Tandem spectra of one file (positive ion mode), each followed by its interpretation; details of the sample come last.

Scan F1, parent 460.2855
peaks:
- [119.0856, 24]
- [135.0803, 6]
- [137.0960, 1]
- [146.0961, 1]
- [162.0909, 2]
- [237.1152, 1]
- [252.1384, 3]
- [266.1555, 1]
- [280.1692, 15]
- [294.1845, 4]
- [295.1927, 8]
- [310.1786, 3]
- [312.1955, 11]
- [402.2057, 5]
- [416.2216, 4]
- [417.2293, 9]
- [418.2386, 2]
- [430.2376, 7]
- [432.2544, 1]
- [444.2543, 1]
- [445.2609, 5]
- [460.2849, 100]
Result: Tentative composition C30H38NO3+. A better scan would help confirm this. Elutes at 6.9 min.

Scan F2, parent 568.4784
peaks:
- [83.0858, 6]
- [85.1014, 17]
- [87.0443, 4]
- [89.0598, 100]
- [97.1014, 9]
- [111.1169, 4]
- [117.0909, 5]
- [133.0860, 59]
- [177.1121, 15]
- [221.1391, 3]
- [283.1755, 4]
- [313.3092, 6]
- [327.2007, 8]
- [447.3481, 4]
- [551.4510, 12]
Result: Tentatively CCCCCCCCCCCCCCCCOCCOCCOCCOCCOCCOCCOCCO or a related isomer (C30H62O8, [M+NH4]+). Elutes at 7.0 min.
Possible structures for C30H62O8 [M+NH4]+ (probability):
- CCCCCCCCCCCCCCCCOCCOCCOCCOCCOCCOCCOCCO (70%)
- not listed (30%)

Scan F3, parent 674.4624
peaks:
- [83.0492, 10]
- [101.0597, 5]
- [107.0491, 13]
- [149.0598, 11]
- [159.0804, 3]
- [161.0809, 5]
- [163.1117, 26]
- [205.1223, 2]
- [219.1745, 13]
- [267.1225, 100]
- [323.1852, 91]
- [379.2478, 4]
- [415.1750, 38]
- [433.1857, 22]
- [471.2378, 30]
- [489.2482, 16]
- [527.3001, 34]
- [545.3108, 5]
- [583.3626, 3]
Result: [M+NH4]+ of C39H60O8, probably CC(C)(C)c1cc(CCC(=O)OCC(CO)(CO)COC(=O)CCc2cc(C(C)(C)C)c(O)c(C(C)(C)C)c2)cc(C(C)(C)C)c1O. Class: Benzene and substituted derivatives. Elutes at 6.4 min.
Possible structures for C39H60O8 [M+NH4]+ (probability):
- CC(C)(C)c1cc(CCC(=O)OCC(CO)(CO)COC(=O)CCc2cc(C(C)(C)C)c(O)c(C(C)(C)C)c2)cc(C(C)(C)C)c1O (77%)
- not listed (23%)

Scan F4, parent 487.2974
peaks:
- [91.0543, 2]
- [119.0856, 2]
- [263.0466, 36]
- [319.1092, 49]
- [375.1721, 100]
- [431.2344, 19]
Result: [M+H]+ of C29H43O4P; best candidate, uncertain: CC(C)(C)c1cc2c(c(C(C)(C)C)c1)OP(=O)(O)Oc1c(cc(C(C)(C)C)cc1C(C)(C)C)C2. Class: Organic phosphoric acids and derivatives. Elutes at 6.8 min.
Possible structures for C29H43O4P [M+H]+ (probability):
- CC(C)(C)c1cc2c(c(C(C)(C)C)c1)OP(=O)(O)Oc1c(cc(C(C)(C)C)cc1C(C)(C)C)C2 (54%)
- CC(C)(C)c1ccc2c(C(C)(C)C)c1Cc1c(C(C)(C)C)ccc(c1C(C)(C)C)OP(=O)(O)O2 (4%)
- COP1(=O)Oc2c(cc(C(C)(C)C)cc2C(C)(C)C)-c2cc(C(C)(C)C)cc(C(C)(C)C)c2O1 (4%)
- CC(C)(C)c1cc2c(c(C(C)(C)C)c1)Cc1c(cc(C(C)(C)C)cc1C(C)(C)C)OP(=O)(O)O2 (4%)
- not listed (34%)

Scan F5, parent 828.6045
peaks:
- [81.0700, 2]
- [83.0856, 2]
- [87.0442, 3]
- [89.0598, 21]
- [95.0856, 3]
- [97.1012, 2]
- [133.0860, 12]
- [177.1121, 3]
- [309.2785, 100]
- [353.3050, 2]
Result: Tentatively CCCCCCCCC=CCCCCCCCC(=O)OCCOCCOCCOCCOCCOCCOCCOCCOCCOCCOCCOCCO or a related isomer (C42H82O14, [M+NH4]+). Elutes at 6.6 min.
Possible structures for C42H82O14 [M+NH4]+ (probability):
- CCCCCCCCC=CCCCCCCCC(=O)OCCOCCOCCOCCOCCOCCOCCOCCOCCOCCOCCOCCO (68%)
- not listed (32%)

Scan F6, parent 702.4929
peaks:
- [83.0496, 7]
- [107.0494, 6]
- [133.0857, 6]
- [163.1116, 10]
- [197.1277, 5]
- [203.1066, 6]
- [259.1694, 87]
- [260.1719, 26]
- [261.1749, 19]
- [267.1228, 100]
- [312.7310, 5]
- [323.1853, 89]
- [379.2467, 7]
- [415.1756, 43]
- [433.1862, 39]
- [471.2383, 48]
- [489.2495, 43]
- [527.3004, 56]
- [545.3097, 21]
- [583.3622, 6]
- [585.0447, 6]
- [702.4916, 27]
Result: Tentatively COCC(COC)(COC(=O)CCc1cc(C(C)(C)C)c(O)c(C(C)(C)C)c1)COC(=O)CCc1cc(C(C)(C)C)c(O)c(C(C)(C)C)c1 or a related isomer (C41H64O8, [M+NH4]+). Elutes at 6.4 min.

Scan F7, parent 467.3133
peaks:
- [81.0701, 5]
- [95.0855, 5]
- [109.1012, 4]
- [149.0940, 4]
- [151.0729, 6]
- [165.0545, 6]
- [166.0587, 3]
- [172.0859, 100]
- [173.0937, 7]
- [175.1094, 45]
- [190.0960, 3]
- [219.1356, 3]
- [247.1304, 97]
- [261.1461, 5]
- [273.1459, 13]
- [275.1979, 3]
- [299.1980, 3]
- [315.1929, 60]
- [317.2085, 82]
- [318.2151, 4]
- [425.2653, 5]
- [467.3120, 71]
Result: The ion is C23H48O7P+. A better scan would help confirm this. Elutes at 6.7 min.

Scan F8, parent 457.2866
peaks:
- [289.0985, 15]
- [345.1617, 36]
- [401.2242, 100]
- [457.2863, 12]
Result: Ion C28H42O3P+, likely [M+H]+ of C28H41O3P; structure open. Elutes at 7.0 min.
Possible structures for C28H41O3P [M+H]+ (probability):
- CC(C)(C)c1cc(C(C)(C)C)c2op(O)oc3c(C(C)(C)C)cc(C(C)(C)C)cc3c2c1 (27%)
- not listed (73%)

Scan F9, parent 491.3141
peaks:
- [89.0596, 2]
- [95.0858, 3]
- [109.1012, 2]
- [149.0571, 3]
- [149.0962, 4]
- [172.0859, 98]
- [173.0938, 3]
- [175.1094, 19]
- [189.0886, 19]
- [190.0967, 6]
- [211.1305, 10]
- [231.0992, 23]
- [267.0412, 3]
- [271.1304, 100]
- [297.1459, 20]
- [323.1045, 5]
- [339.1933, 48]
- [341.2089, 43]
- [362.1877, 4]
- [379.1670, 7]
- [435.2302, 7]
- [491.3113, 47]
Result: Tentative composition C30H44NaO4+. Another ion of the same compound would help confirm this. Elutes at 6.8 min.

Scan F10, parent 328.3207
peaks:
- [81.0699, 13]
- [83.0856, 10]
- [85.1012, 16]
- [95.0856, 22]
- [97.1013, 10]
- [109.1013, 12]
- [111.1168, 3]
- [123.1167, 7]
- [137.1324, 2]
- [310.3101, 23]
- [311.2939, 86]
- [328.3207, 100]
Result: Likely NAE 18:0, CCCCCCCCCCCCCCCCCC(=O)NCCO or a close isomer (C20H41NO2, [M+H]+). Elutes at 6.5 min.
Possible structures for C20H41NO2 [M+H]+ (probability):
- NAE 18:0, CCCCCCCCCCCCCCCCCC(=O)NCCO (82%)
- not listed (18%)

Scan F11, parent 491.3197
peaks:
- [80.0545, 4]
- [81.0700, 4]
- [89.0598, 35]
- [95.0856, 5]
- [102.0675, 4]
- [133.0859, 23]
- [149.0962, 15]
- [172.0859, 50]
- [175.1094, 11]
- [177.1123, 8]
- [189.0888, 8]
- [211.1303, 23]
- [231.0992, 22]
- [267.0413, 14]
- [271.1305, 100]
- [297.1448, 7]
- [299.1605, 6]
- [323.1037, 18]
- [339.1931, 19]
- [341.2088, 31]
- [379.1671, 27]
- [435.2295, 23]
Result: Small ions: 149.0962 C10H13O+, 133.0859 C6H13O3+, 89.0598 C4H9O2+. Elutes at 6.8 min.

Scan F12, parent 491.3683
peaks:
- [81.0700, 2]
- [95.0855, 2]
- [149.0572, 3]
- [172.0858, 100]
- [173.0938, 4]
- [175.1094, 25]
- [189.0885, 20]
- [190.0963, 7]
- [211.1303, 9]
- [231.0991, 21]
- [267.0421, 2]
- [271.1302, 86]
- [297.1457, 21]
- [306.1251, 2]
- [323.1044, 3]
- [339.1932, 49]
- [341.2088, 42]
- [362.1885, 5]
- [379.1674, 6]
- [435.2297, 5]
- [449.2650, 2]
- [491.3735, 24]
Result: Tentative composition C28H52NaO5+. Elutes at 6.8 min.

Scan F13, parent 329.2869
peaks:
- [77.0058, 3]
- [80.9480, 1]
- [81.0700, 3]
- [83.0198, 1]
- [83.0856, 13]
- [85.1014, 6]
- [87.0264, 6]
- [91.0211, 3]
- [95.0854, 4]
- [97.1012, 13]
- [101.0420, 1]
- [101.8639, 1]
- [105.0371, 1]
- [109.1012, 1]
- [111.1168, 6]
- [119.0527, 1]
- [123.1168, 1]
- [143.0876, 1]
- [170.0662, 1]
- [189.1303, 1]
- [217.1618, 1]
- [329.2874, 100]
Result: Ion C20H41OS+, likely [M+H]+ of C20H40OS; structure open. Elutes at 6.9 min.

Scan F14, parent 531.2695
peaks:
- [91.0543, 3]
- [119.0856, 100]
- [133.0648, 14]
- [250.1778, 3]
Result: Tentative composition C31H40NaO6+. Another ion of the same compound would help confirm this. Elutes at 6.7 min.

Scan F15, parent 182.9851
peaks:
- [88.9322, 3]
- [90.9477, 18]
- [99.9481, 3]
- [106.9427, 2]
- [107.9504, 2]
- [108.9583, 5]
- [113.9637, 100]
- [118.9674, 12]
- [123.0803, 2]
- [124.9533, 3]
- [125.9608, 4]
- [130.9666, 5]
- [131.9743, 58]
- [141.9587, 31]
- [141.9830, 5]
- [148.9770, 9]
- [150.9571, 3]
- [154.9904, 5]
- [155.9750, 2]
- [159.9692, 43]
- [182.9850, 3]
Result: Reads as inorganic or metal-containing ion. Elutes at 6.8 min.

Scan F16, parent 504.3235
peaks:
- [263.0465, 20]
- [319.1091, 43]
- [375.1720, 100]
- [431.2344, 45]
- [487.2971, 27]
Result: [M+NH4]+ of C29H43O4P; best candidate, uncertain: CC(C)(C)c1cc2c(c(C(C)(C)C)c1)OP(=O)(O)Oc1c(cc(C(C)(C)C)cc1C(C)(C)C)C2. Elutes at 6.5 min.
Possible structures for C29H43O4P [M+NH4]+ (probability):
- CC(C)(C)c1cc2c(c(C(C)(C)C)c1)OP(=O)(O)Oc1c(cc(C(C)(C)C)cc1C(C)(C)C)C2 (63%)
- not listed (37%)

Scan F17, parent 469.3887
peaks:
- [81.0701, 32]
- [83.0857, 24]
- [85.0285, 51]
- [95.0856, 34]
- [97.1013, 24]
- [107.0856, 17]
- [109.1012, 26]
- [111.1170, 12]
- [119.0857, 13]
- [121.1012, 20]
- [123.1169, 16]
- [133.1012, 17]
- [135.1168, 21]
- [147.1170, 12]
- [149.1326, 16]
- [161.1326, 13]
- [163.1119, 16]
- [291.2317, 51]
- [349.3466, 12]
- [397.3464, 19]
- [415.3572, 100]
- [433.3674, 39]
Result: Tentative composition C28H53O5+. Elutes at 6.7 min.

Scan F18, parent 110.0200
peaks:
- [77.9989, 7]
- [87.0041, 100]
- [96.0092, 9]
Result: Likely magnesium adduct ion: MgC2H4N3O+. Elutes at 6.5 min.

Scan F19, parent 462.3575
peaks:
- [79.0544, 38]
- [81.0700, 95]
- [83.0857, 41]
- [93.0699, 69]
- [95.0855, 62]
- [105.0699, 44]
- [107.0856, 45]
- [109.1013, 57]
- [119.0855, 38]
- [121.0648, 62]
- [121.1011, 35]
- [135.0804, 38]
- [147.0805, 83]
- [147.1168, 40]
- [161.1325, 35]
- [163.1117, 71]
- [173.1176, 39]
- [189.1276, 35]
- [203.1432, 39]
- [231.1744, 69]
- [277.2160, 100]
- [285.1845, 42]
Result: Tentative formulas, best first: C28H48NO4+ (96% of fragment height). If right, neutral C28H47NO4, [M+H]+. Small ions: 163.1117 C11H15O+, 121.0648 C8H9O+, 109.1013 C8H13+, 107.0856 C8H11+, 105.0699 C8H9+, 95.0855 C7H11+, 93.0699 C7H9+, 81.0700 C6H9+. Elutes at 6.7 min.

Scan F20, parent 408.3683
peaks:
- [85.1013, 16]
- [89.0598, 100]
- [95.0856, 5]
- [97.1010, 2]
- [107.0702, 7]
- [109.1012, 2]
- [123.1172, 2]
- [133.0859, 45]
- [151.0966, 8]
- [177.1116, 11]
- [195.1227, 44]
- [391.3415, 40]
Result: Tentatively 2-[2-[2-(2-tetradecoxyethoxy)ethoxy]ethoxy]ethanol, CCCCCCCCCCCCCCOCCOCCOCCOCCO or a related isomer (C22H46O5, [M+NH4]+). Class: Organooxygen compounds. Elutes at 6.5 min.
Possible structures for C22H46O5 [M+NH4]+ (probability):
- 2-[2-[2-(2-tetradecoxyethoxy)ethoxy]ethoxy]ethanol, CCCCCCCCCCCCCCOCCOCCOCCOCCO (68%)
- not listed (32%)

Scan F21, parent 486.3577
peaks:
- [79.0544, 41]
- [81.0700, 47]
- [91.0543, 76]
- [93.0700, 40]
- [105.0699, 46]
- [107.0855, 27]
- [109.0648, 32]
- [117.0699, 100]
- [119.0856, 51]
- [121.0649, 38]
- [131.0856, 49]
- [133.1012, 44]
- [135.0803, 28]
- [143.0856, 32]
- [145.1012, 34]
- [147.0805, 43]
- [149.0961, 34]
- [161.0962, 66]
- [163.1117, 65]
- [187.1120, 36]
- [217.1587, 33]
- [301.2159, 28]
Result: Tentative composition C30H48NO4+. Elutes at 6.8 min.

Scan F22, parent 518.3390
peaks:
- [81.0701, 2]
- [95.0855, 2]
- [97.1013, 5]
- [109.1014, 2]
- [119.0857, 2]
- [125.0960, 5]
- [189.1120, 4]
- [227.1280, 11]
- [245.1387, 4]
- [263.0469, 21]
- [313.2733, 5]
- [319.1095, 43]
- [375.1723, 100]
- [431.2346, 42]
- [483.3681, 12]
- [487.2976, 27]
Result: Tentative formulas, best first: C30H49NO4P+ (91% of fragment height). Mass differences fit CH5N to 487.2976. Small ions: 97.1013 C7H13+. Elutes at 6.8 min.

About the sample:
Source: Homo sapiens
Acquired on: Q Exactive
Clinical group: no disease reported
Material: tooth powder
Method: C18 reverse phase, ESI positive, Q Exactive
Extract: methanol-water (1:1)
Study: phase2 1000 teeth
Tags: Teeth, Stains
MassIVE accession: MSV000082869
